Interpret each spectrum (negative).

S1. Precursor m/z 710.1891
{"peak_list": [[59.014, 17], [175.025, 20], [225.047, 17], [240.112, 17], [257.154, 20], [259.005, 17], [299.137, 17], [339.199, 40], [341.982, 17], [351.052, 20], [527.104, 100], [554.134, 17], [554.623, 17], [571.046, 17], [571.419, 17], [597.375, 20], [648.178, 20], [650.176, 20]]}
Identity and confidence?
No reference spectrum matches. Formula: undetermined. Neutral losses: C2H4O2 to 650.176. Low-mass fragments fit 59.014 C2H3O2-. Elutes at 7.9 min.

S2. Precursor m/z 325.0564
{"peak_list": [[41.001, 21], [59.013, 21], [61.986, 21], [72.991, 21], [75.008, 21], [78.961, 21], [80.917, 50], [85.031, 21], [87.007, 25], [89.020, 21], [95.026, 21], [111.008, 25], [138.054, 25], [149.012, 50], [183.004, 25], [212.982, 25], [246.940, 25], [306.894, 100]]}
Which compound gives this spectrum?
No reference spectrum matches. Formula: undetermined. Low-mass fragments fit 85.031 C4H5O2-, 75.008 C2H3O3-, 59.013 C2H3O2-. The spectrum may be mixed. Elutes at 7.9 min.

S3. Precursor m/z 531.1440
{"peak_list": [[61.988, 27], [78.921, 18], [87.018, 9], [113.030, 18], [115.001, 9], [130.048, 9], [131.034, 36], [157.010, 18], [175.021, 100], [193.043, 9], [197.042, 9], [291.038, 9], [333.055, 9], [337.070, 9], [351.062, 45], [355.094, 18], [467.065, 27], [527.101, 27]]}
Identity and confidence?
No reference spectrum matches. Formula: undetermined. The spectrum may be mixed. Elutes at 7.9 min.

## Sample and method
Organism or sample type: Haliotis discus hannai
Acquired on: ABI Sciex 5600 TripleTOF
Treatment: 31 °C acute heat for 3 hours
Acclimation: 30 °C for 62 days
Method: negative ion mode, HILIC
Material: hepatopancreas
Sample metadata: heat exposure: group H exposure to 31°C for 3hours; chromatography: HILIC; Acquity UPLC BEH Amide (100 x 2.1mm, 1.7µm)
Dataset: Metabolomics Adaptation of Juvenile Pacific Abalone Haliotis discus hannai to Heat Stress
Repository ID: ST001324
